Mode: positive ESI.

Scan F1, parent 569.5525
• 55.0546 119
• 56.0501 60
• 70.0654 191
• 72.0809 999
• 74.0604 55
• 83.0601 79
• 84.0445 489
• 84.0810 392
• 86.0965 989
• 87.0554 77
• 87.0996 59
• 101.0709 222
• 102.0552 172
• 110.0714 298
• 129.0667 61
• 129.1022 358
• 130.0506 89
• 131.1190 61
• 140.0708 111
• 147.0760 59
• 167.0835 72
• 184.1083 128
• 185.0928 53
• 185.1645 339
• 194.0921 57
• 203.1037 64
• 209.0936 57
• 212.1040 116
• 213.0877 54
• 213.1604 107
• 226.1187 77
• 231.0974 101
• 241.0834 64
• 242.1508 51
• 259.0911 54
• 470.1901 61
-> Small ions: 140.0708 C7H10NO2+, 129.1022 C6H13N2O+, 110.0714 C5H8N3+, 102.0552 C4H8NO2+, 101.0709 C4H9N2O+, 87.0554 C3H7N2O+, 86.0965 C5H12N+, 84.0810 C5H10N+, 84.0445 C4H6NO+, 83.0601 C4H7N2+, 74.0604 C3H8NO+, 72.0809 C4H10N+, 70.0654 C4H8N+, 55.0546 C4H7+. Commonly read as 110.0714 (histidine immonium), 86.0965 (leucine or isoleucine immonium), 84.0810 (lysine or pipecolate immonium), though other structures fit. Formula: undetermined. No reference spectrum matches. The spectrum may be mixed. Retention 348 s. Energy setting: 32.

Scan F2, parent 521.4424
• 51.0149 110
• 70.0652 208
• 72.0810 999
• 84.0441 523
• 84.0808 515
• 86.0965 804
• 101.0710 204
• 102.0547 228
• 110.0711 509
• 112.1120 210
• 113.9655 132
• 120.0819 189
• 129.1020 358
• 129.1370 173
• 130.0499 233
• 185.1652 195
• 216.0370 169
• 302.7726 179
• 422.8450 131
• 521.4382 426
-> Small ions: 130.0499 C5H8NO3+, 129.1020 C6H13N2O+, 112.1120 C7H14N+, 110.0711 C5H8N3+, 102.0547 C4H8NO2+, 101.0710 C4H9N2O+, 86.0965 C5H12N+, 84.0808 C5H10N+, 84.0441 C4H6NO+, 72.0810 C4H10N+, 70.0652 C4H8N+. Commonly read as 110.0711 (histidine immonium), 86.0965 (leucine or isoleucine immonium), 84.0808 (lysine or pipecolate immonium), though other structures fit. Formula: undetermined. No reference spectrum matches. The spectrum may be mixed. Retention 348 s. Energy setting: 32.

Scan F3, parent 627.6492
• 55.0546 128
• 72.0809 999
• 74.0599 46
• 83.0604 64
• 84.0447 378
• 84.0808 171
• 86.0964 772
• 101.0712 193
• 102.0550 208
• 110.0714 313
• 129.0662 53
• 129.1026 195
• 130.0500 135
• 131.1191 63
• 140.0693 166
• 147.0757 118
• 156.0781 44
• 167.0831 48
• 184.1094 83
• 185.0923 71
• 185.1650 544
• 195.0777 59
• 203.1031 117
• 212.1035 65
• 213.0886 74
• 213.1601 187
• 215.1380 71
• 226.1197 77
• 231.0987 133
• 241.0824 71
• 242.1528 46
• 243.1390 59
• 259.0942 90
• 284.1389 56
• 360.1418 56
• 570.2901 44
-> Small ions: 130.0500 C5H8NO3+, 129.1026 C6H13N2O+, 129.0662 C5H9N2O2+, 110.0714 C5H8N3+, 102.0550 C4H8NO2+, 101.0712 C4H9N2O+, 86.0964 C5H12N+, 84.0808 C5H10N+, 84.0447 C4H6NO+, 83.0604 C4H7N2+, 72.0809 C4H10N+, 55.0546 C4H7+. Commonly read as 110.0714 (histidine immonium), 86.0964 (leucine or isoleucine immonium), 84.0808 (lysine or pipecolate immonium), though other structures fit. Formula: undetermined. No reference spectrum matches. The spectrum may be mixed. Retention 349 s. Energy setting: 32.

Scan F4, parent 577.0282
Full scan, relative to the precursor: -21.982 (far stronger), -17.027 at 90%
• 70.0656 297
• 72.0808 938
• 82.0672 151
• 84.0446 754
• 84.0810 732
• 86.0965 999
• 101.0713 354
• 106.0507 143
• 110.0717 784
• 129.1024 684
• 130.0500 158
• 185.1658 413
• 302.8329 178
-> Small ions: 130.0500 C5H8NO3+, 129.1024 C6H13N2O+, 110.0717 C5H8N3+, 101.0713 C4H9N2O+, 86.0965 C5H12N+, 84.0810 C5H10N+, 84.0446 C4H6NO+, 72.0808 C4H10N+, 70.0656 C4H8N+. Commonly read as 110.0717 (histidine immonium), 86.0965 (leucine or isoleucine immonium), 84.0810 (lysine or pipecolate immonium), though other structures fit. Formula: undetermined. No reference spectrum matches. Retention 349 s. Energy setting: 32.

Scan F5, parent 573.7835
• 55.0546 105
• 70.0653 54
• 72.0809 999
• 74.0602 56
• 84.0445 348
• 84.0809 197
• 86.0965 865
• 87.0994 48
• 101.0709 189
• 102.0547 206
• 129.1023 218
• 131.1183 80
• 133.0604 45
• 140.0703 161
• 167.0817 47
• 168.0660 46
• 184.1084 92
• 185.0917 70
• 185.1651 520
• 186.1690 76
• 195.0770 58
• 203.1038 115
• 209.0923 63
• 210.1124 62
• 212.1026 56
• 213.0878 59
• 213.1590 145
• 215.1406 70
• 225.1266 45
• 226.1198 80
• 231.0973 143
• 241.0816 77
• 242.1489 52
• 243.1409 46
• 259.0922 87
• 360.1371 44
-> Small ions: 140.0703 C7H10NO2+, 131.1183 C6H15N2O+, 129.1023 C6H13N2O+, 102.0547 C4H8NO2+, 101.0709 C4H9N2O+, 86.0965 C5H12N+, 84.0809 C5H10N+, 84.0445 C4H6NO+, 74.0602 C3H8NO+, 72.0809 C4H10N+, 70.0653 C4H8N+, 55.0546 C4H7+. Commonly read as 86.0965 (leucine or isoleucine immonium), 84.0809 (lysine or pipecolate immonium), 84.0445 (glutamate or glutamine fragment), though other structures fit. Formula: undetermined. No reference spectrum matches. The spectrum may be mixed. Retention 349 s. Energy setting: 32.

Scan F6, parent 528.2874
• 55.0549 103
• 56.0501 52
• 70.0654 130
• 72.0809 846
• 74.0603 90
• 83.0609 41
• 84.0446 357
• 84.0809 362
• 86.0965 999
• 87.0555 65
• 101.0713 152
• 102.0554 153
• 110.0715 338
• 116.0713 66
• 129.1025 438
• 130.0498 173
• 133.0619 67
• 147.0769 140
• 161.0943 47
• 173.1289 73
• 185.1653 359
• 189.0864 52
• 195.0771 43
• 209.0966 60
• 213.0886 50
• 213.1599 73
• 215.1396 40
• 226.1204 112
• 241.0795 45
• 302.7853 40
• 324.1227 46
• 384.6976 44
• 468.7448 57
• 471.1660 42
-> Small ions: 173.1289 C8H17N2O2+, 147.0769 C5H11N2O3+, 130.0498 C5H8NO3+, 129.1025 C6H13N2O+, 110.0715 C5H8N3+, 102.0554 C4H8NO2+, 101.0713 C4H9N2O+, 87.0555 C3H7N2O+, 86.0965 C5H12N+, 84.0809 C5H10N+, 84.0446 C4H6NO+, 74.0603 C3H8NO+, 72.0809 C4H10N+, 70.0654 C4H8N+. Commonly read as 110.0715 (histidine immonium), 86.0965 (leucine or isoleucine immonium), 84.0809 (lysine or pipecolate immonium), though other structures fit. Formula: undetermined. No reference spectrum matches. The spectrum may be mixed. Retention 350 s. Energy setting: 32.

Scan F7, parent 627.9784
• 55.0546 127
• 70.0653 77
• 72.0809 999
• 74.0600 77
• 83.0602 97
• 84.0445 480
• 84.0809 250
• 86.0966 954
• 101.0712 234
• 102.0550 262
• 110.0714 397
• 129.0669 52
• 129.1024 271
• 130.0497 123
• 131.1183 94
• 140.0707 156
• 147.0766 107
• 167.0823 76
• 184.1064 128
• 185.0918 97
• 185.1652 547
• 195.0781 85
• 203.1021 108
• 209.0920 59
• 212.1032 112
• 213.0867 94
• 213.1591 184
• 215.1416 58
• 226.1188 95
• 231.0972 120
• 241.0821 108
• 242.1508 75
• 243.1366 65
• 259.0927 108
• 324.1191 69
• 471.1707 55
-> Small ions: 147.0766 C5H11N2O3+, 140.0707 C7H10NO2+, 131.1183 C6H15N2O+, 130.0497 C5H8NO3+, 129.1024 C6H13N2O+, 110.0714 C5H8N3+, 102.0550 C4H8NO2+, 101.0712 C4H9N2O+, 86.0966 C5H12N+, 84.0809 C5H10N+, 84.0445 C4H6NO+, 83.0602 C4H7N2+, 74.0600 C3H8NO+, 72.0809 C4H10N+, 70.0653 C4H8N+, 55.0546 C4H7+. Commonly read as 110.0714 (histidine immonium), 86.0966 (leucine or isoleucine immonium), 84.0809 (lysine or pipecolate immonium), though other structures fit. Formula: undetermined. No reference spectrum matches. The spectrum may be mixed. Retention 350 s. Energy setting: 32.

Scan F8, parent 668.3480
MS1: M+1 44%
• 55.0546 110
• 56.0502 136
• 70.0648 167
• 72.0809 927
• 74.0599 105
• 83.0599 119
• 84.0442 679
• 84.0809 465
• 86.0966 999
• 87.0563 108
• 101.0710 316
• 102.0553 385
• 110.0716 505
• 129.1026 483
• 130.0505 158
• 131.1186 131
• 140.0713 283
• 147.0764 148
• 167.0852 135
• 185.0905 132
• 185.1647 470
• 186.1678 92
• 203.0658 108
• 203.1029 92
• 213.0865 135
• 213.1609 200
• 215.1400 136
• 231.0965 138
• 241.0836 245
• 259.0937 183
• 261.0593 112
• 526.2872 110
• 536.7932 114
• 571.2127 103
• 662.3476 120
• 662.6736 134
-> Small ions: 147.0764 C5H11N2O3+, 130.0505 C5H8NO3+, 129.1026 C6H13N2O+, 110.0716 C5H8N3+, 102.0553 C4H8NO2+, 101.0710 C4H9N2O+, 86.0966 C5H12N+, 84.0809 C5H10N+, 84.0442 C4H6NO+, 74.0599 C3H8NO+, 72.0809 C4H10N+, 70.0648 C4H8N+, 55.0546 C4H7+. Commonly read as 110.0716 (histidine immonium), 86.0966 (leucine or isoleucine immonium), 84.0809 (lysine or pipecolate immonium), though other structures fit. Formula: undetermined. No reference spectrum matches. Retention 350 s. Energy setting: 32.

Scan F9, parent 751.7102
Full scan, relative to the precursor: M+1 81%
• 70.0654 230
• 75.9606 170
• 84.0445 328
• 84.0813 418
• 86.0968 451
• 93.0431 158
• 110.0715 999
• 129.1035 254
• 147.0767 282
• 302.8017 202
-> Small ions: 147.0767 C5H11N2O3+, 110.0715 C5H8N3+, 86.0968 C5H12N+, 84.0813 C5H10N+, 84.0445 C4H6NO+, 70.0654 C4H8N+. Commonly read as 110.0715 (histidine immonium), 86.0968 (leucine or isoleucine immonium), 84.0813 (lysine or pipecolate immonium), though other structures fit. Formula: undetermined. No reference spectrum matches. Retention 351 s. Energy setting: 32.

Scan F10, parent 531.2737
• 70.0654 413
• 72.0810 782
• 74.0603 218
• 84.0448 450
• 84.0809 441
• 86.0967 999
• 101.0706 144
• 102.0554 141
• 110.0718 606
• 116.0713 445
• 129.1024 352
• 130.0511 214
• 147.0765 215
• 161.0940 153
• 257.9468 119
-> Small ions: 147.0765 C5H11N2O3+, 129.1024 C6H13N2O+, 110.0718 C5H8N3+, 102.0554 C4H8NO2+, 101.0706 C4H9N2O+, 86.0967 C5H12N+, 84.0809 C5H10N+, 84.0448 C4H6NO+, 74.0603 C3H8NO+, 72.0810 C4H10N+, 70.0654 C4H8N+. Commonly read as 110.0718 (histidine immonium), 86.0967 (leucine or isoleucine immonium), 84.0809 (lysine or pipecolate immonium), though other structures fit. Formula: undetermined. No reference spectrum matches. The spectrum may be mixed. Retention 351 s. Energy setting: 32.

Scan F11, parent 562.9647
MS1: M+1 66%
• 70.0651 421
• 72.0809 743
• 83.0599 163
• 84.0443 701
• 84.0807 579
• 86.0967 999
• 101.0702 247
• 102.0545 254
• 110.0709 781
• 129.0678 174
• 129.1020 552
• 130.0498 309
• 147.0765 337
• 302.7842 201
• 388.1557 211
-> Small ions: 147.0765 C5H11N2O3+, 130.0498 C5H8NO3+, 129.1020 C6H13N2O+, 110.0709 C5H8N3+, 86.0967 C5H12N+, 84.0807 C5H10N+, 84.0443 C4H6NO+, 72.0809 C4H10N+, 70.0651 C4H8N+. Commonly read as 110.0709 (histidine immonium), 86.0967 (leucine or isoleucine immonium), 84.0807 (lysine or pipecolate immonium), though other structures fit. Formula: undetermined. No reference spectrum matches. Retention 351 s. Energy setting: 32.

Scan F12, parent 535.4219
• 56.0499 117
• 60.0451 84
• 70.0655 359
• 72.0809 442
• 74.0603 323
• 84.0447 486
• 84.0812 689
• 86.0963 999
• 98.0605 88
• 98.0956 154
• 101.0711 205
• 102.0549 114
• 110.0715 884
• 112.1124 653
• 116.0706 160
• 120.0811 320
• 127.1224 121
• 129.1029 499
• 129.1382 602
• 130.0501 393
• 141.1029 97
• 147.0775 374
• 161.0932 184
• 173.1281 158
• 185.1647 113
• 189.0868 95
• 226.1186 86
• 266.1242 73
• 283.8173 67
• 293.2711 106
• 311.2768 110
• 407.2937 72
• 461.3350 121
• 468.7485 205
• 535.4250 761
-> Small ions: 130.0501 C5H8NO3+, 129.1029 C6H13N2O+, 120.0811 C8H10N+, 116.0706 C5H10NO2+, 112.1124 C7H14N+, 110.0715 C5H8N3+, 102.0549 C4H8NO2+, 101.0711 C4H9N2O+, 98.0605 C5H8NO+, 86.0963 C5H12N+, 84.0812 C5H10N+, 84.0447 C4H6NO+, 74.0603 C3H8NO+, 72.0809 C4H10N+, 70.0655 C4H8N+, 56.0499 C3H6N+. Commonly read as 120.0811 (phenylalanine immonium), 110.0715 (histidine immonium), 86.0963 (leucine or isoleucine immonium), though other structures fit. Candidate ion formulas, none certain: C30H55N4O4+ (score 0.44, explains 75%). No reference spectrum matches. The spectrum may be mixed. Retention 352 s. Energy setting: 32.

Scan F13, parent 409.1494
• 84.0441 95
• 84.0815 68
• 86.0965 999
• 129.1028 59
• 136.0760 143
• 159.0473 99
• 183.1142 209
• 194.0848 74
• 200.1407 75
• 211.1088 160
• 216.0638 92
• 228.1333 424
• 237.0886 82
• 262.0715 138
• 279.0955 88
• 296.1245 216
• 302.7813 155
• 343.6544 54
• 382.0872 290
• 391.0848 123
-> Small ions: 136.0760 C8H10NO+, 129.1028 C6H13N2O+, 86.0965 C5H12N+, 84.0441 C4H6NO+. Commonly read as 86.0965 (leucine or isoleucine immonium), though other structures fit. Formula: undetermined. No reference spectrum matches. The spectrum may be mixed. Retention 355 s. Energy setting: 32.

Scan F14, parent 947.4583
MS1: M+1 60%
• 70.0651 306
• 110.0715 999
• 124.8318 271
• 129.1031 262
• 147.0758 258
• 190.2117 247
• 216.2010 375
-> Small ions: 110.0715 C5H8N3+, 70.0651 C4H8N+. Commonly read as 110.0715 (histidine immonium), 70.0651 (proline immonium), though other structures fit. Formula: undetermined. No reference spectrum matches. Retention 355 s. Energy setting: 32.

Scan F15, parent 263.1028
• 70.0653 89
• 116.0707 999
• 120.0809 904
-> Ion formula probably C13H15N2O4+. Likely class: Carboxylic acids and derivatives. The spectrum may be mixed. Retention 357 s. Energy setting: 32.
Fragment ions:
- 120.0809 = C8H10N+
- 116.0707 = C5H10NO2+
- 70.0653 = C4H8N+
Chance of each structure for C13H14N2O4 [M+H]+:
- O=C(O)CC1NC(=O)C(Cc2ccccc2)NC1=O 0.07
- 6-amino-3-benzyl-1,4-oxazocane-2,5,8-trione, NC1CC(=O)OC(=O)C(Cc2ccccc2)NC1=O 0.04
- none of these 0.89

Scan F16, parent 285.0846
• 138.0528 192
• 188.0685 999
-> Likely formula C10H18N2O5 ([M+K]+, ion C10H18KN2O5+). Likely class: Carboxylic acids and derivatives. Another ion of the same compound would help confirm this. The spectrum may be mixed. Retention 358 s. Energy setting: 32.
Fragment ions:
- 188.0685 = C6H15KNO3+ (C4H3NO2 lost)

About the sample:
Source: Homo sapiens
Acquired on: Thermo Q Exactive HF-X Orbitrap
Preparation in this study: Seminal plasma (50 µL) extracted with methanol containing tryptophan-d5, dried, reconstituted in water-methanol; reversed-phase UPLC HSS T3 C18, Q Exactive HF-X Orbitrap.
Run details: clinical group: low semen quality; material: seminal plasma; birth outcome: Not-live birth; seminal quality: LSQ; chromatography: Reversed phase; Acquity UPLC HSS T3 C18 (100 x 2.1mm, 1.8um)
Dataset: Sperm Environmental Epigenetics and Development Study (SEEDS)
